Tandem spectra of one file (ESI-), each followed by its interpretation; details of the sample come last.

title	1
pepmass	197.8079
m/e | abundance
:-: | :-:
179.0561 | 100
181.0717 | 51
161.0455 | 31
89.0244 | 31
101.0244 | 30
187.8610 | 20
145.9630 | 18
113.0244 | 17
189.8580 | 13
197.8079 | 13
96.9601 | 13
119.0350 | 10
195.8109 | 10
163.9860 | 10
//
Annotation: Formula: undetermined. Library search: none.

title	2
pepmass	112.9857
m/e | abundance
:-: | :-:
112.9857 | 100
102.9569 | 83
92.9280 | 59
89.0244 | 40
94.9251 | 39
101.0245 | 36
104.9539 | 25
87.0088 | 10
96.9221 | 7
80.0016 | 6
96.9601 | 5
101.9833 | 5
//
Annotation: Formula: undetermined. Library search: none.

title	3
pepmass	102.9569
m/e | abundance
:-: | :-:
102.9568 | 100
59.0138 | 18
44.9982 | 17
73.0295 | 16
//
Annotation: Reads as salt cluster ion (CHO2ClNa-). A better scan would help confirm this.

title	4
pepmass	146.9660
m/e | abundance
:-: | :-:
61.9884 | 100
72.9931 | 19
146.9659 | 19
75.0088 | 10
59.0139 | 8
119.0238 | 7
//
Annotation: Formula: undetermined. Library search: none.

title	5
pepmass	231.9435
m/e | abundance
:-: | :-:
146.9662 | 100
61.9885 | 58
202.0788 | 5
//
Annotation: Reads as salt cluster ion (N3O9Na2-).

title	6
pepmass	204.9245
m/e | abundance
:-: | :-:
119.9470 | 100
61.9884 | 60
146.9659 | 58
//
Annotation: Likely inorganic or metal-containing ion.

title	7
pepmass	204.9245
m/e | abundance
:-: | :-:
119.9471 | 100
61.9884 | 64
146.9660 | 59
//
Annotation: Likely inorganic or metal-containing ion.

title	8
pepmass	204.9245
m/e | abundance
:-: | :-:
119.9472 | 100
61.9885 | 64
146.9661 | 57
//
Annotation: Likely inorganic or metal-containing ion.

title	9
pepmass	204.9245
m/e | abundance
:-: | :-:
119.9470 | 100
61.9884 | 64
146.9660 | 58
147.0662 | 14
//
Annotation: Likely inorganic or metal-containing ion.

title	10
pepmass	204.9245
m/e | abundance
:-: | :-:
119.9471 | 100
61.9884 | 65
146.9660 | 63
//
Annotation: Likely inorganic or metal-containing ion.

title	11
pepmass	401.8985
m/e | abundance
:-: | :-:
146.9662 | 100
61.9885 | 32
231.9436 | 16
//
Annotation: Reads as salt cluster ion (N5O15Na4-).

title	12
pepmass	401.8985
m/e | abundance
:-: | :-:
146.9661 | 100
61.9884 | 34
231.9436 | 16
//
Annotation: Reads as salt cluster ion (N5O15Na4-).

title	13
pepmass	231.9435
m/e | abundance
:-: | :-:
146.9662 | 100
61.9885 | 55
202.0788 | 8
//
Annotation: Reads as salt cluster ion (N3O9Na2-).

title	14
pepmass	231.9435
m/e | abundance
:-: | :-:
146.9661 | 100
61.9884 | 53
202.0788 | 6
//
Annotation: Reads as salt cluster ion (N3O9Na2-).

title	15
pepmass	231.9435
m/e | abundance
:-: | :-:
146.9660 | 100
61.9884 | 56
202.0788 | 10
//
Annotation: Reads as salt cluster ion (N3O9Na2-).

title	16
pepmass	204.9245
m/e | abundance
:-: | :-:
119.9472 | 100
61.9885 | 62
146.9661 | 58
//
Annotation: Likely inorganic or metal-containing ion.

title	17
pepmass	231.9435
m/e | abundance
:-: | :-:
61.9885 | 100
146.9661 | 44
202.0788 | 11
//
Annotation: Reads as salt cluster ion (N3O9Na2-).

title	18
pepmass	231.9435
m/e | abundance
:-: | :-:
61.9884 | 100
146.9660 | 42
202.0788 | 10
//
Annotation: Reads as salt cluster ion (N3O9Na2-).

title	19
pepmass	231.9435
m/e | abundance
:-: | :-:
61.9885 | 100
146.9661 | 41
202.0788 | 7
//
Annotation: Reads as salt cluster ion (N3O9Na2-).

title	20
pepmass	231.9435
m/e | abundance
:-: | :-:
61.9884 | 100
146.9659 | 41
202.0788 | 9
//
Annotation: Reads as salt cluster ion (N3O9Na2-).

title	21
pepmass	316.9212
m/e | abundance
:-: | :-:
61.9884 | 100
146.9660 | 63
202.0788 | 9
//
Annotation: Likely inorganic or metal-containing ion. A better scan would help confirm this.

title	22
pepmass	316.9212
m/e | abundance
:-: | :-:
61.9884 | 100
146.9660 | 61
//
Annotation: Likely inorganic or metal-containing ion. A better scan would help confirm this.

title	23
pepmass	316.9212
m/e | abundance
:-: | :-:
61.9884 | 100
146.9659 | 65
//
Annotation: Likely inorganic or metal-containing ion. A better scan would help confirm this.

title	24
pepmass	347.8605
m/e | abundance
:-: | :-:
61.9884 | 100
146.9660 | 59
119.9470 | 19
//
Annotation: Likely inorganic or metal-containing ion.

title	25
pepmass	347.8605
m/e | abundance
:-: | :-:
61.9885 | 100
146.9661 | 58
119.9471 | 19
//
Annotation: Likely inorganic or metal-containing ion.

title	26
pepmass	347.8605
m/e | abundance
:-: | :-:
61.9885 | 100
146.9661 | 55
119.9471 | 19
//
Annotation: Likely inorganic or metal-containing ion.

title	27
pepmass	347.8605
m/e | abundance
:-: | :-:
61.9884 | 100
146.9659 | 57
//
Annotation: Likely inorganic or metal-containing ion.

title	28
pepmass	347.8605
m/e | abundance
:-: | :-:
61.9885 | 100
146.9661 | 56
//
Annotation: Likely inorganic or metal-containing ion.

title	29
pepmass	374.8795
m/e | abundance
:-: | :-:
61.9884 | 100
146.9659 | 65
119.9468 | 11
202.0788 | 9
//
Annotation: Likely inorganic or metal-containing ion.
